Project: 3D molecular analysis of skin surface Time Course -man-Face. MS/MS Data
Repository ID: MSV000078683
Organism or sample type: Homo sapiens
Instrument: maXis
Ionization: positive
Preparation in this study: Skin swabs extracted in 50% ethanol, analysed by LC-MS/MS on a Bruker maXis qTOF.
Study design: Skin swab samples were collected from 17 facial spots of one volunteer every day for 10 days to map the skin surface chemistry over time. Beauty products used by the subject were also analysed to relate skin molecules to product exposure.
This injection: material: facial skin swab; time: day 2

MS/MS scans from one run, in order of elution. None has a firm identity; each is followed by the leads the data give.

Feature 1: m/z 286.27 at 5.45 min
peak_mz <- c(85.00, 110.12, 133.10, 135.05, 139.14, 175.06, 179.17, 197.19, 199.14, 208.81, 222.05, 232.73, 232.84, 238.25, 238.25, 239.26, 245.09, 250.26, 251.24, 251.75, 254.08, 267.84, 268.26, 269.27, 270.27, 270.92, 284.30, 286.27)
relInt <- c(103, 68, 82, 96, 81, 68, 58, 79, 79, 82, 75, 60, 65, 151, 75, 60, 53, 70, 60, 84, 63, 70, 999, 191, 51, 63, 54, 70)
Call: Likely formula C17H35NO2 ([M+H]+, ion C17H36NO2+). Estimated probability 0.82.

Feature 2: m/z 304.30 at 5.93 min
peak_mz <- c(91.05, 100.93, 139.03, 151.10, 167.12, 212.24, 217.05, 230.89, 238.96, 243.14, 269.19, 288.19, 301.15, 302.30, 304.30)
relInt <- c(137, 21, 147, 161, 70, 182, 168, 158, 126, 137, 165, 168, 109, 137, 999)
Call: [M]+ of C21H38N; a weak lead is Benzododecinium, CCCCCCCCCCCC[N+](C)(C)Cc1ccccc1 or something close to it.

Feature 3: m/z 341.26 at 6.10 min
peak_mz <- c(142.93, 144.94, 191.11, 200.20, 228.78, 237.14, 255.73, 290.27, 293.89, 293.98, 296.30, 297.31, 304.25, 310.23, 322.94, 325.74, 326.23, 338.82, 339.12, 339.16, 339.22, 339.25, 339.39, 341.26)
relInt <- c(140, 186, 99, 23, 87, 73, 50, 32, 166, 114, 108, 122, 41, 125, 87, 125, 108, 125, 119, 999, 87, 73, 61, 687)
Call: Ion formula probably C18H38NaO4+. This ion alone may not settle the call.
